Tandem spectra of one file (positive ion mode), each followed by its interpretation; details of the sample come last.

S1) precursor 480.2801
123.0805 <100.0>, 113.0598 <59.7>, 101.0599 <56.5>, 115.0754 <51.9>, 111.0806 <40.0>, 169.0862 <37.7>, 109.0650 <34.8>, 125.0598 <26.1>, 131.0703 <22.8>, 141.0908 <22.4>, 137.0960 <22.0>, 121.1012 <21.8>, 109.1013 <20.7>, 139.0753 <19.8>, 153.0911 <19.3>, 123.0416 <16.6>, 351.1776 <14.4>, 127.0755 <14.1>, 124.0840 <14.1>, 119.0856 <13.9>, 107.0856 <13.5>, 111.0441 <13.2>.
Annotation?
Candidate ion formulas, none certain: C22H42NO10+ (89% of fragment height). The first would be C22H38O10 as [M+NH4]+. If C22H42NO10+: main product ions: 169.0862 C9H13O3+, 153.0911 C9H13O2+, 141.0908 C8H13O2+, 139.0753 C8H11O2+, 137.0960 C9H13O+, 131.0703 C6H11O3+, 127.0755 C7H11O2+, 125.0598 C7H9O2+, 121.1012 C9H13+, 119.0856 C9H11+, 115.0754 C6H11O2+, 113.0598 C6H9O2+, 111.0806 C7H11O+, 111.0441 C6H7O2+, 109.1013 C8H13+, 109.0650 C7H9O+, 107.0856 C8H11+, 101.0599 C5H9O2+. Retention 6.9 min.

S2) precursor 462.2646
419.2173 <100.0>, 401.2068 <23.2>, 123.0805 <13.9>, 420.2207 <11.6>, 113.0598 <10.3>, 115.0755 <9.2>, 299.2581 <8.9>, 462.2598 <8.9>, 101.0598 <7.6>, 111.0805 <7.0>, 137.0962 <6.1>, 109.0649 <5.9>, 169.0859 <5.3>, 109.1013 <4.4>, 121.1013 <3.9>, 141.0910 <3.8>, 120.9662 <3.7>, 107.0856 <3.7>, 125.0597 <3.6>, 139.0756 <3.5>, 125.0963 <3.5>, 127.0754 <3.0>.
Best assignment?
Small ions: 137.0962 C9H13O+, 115.0755 C6H11O2+, 113.0598 C6H9O2+, 111.0805 C7H11O+, 109.0649 C7H9O+, 101.0598 C5H9O2+. Retention 6.9 min.

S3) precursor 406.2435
123.0805 <100.0>, 169.0860 <64.6> C9H13O3+, 111.0805 <54.3> C7H11O+, 113.0598 <53.7> C6H9O2+, 109.0649 <47.6> C7H9O+, 115.0754 <46.4> C6H11O2+, 101.0598 <45.8> C5H9O2+, 125.0599 <38.9> C7H9O2+, 121.1012 <30.1> C9H13+, 137.0963 <29.0> C9H13O+, 139.0755 <24.7> C8H11O2+, 109.1011 <23.6> C8H13+, 111.0441 <22.4> C6H7O2+, 127.0754 <22.2> C7H11O2+, 107.0856 <22.2> C8H11+, 125.0962 <21.5> C8H13O+, 141.0911 <20.4> C8H13O2+, 276.1808 <17.0> C13H26NO5+, 119.0854 <14.9> C9H11+, 123.1169 <14.5> C9H15+, 157.0861 <13.7> C8H13O3+, 149.0962 <13.1> C10H13O+.
Annotation?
Ion C19H36NO8+, likely [M+NH4]+ of C19H32O8; structure open. Confidence 0.90. Retention 7.0 min.

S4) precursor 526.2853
123.0805 <100.0>, 113.0598 <91.1> C6H9O2+, 101.0597 <59.8> C5H9O2+, 131.0703 <49.2> C6H11O3+, 111.0805 <46.7> C7H11O+, 123.0415 <36.6>, 139.0754 <34.6> C8H11O2+, 115.0755 <34.5> C6H11O2+, 109.0650 <28.4> C7H9O+, 137.0962 <26.1> C9H13O+, 121.1013 <20.9> C9H13+, 107.0855 <19.5> C8H11+, 125.0595 <18.1> C7H9O2+, 169.0858 <17.7> C9H13O3+, 141.0910 <16.8> C8H13O2+, 111.0440 <14.9> C6H7O2+, 153.0912 <14.4> C9H13O2+, 137.0571 <14.2>, 209.0783 <13.4>, 157.0862 <13.0> C8H13O3+, 109.1012 <12.9> C8H13+, 149.0962 <9.9> C10H13O+.
What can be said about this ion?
Tentative composition C23H44NO12+. Another ion of the same compound would help confirm this. Confidence 0.56. Retention 7.0 min.

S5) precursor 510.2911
123.0805 <100.0>, 113.0598 <82.3> C6H9O2+, 101.0598 <52.3> C5H9O2+, 115.0755 <46.7> C6H11O2+, 111.0806 <39.8> C7H11O+, 109.0649 <28.9> C7H9O+, 137.0964 <28.9> C9H13O+, 121.1013 <27.2> C9H13+, 123.0418 <26.7>, 141.0911 <25.5> C8H13O2+, 131.0703 <24.3> C6H11O3+, 157.0861 <24.2> C8H13O3+, 125.0598 <23.0> C7H9O2+, 169.0861 <19.8> C9H13O3+, 139.0754 <18.4> C8H11O2+, 127.0754 <14.9> C7H11O2+, 209.0789 <12.2>, 125.0961 <12.2> C8H13O+, 181.1224 <11.7> C11H17O2+, 193.0839 <11.7>, 151.0754 <11.4> C9H11O2+, 153.0913 <11.1> C9H13O2+.
Identity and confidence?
Tentative composition C23H44NO11+. Another ion of the same compound would help confirm this. Confidence 0.88. Retention 7.0 min.

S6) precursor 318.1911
101.0598 <100.0> C5H9O2+, 113.0598 <84.4> C6H9O2+, 123.0805 <80.8>, 115.0755 <74.7> C6H11O2+, 277.1048 <49.6>, 109.1013 <49.5> C8H13+, 137.0963 <42.3> C9H13O+, 157.0862 <42.0> C8H13O3+, 169.0859 <39.3> C9H13O3+, 111.0804 <35.9> C7H11O+, 277.1773 <33.3>, 109.0648 <33.3> C7H9O+, 165.0912 <28.8> C10H13O2+, 121.1012 <25.7> C9H13+, 125.0597 <24.5> C7H9O2+, 155.1067 <23.4> C9H15O2+, 123.1169 <21.9> C9H15+, 283.1537 <17.7> C15H23O5+ loss of H2O + NH3, 107.0855 <17.4> C8H11+, 127.0754 <17.2> C7H11O2+, 141.0910 <17.1> C8H13O2+, 111.0441 <16.9> C6H7O2+.
Annotation?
Ion C15H28NO6+, likely [M+NH4]+ of C15H24O6; structure open. Confidence 0.88. Retention 7.0 min.

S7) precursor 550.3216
123.0805 <100.0>, 113.0598 <95.0> C6H9O2+, 111.0806 <59.3> C7H11O+, 115.0755 <55.4> C6H11O2+, 101.0598 <55.2> C5H9O2+, 109.0650 <42.2> C7H9O+, 137.0961 <35.0> C9H13O+, 121.1013 <30.7> C9H13+, 109.1013 <30.3> C8H13+, 157.0861 <24.5> C8H13O3+, 153.0911 <22.7> C9H13O2+, 123.0415 <21.3>, 169.0859 <19.2> C9H13O3+, 127.0754 <17.6> C7H11O2+, 141.0909 <17.1> C8H13O2+, 139.0753 <17.0> C8H11O2+, 131.0702 <16.5> C6H11O3+, 125.0596 <16.3> C7H9O2+, 107.0855 <15.8> C8H11+, 119.0854 <14.8> C9H11+, 312.9959 <14.4>, 111.0440 <13.8> C6H7O2+.
What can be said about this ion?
Ion C26H48NO11+, likely [M+NH4]+ of C26H44O11; structure open. Confidence 0.87. Retention 7.0 min.

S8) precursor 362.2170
113.0598 <100.0> C6H9O2+, 123.0806 <79.1>, 111.0805 <65.3> C7H11O+, 101.0598 <56.1> C5H9O2+, 115.0755 <55.9> C6H11O2+, 169.0862 <38.5> C9H13O3+, 109.0649 <36.0> C7H9O+, 109.1013 <32.3> C8H13+, 139.0753 <24.6> C8H11O2+, 121.1012 <23.5> C9H13+, 157.0862 <18.8> C8H13O3+, 125.0597 <18.0> C7H9O2+, 131.0703 <17.8> C6H11O3+, 137.0960 <15.8> C9H13O+, 107.0855 <15.4> C8H11+, 141.0910 <14.2> C8H13O2+, 321.1304 <13.2>, 127.0753 <12.9> C7H11O2+, 111.0441 <12.8> C6H7O2+, 153.0911 <12.6> C9H13O2+, 179.1067 <12.6> C11H15O2+, 139.1117 <12.1> C9H15O+.
Identity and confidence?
Ion C17H32NO7+, likely [M+NH4]+ of C17H28O7; structure open. Confidence 0.76. Retention 7.1 min.

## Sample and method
Organism or sample type: Chitinophaga sp. YR627
Acquired on: Q Exactive
Material: culture supernatant
Method: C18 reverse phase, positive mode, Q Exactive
Extract: methanol-water (1:1)
Medium: R2A
Strain: Chitinophaga sp. YR627
Dataset: Populus trees 153 microbial isolates
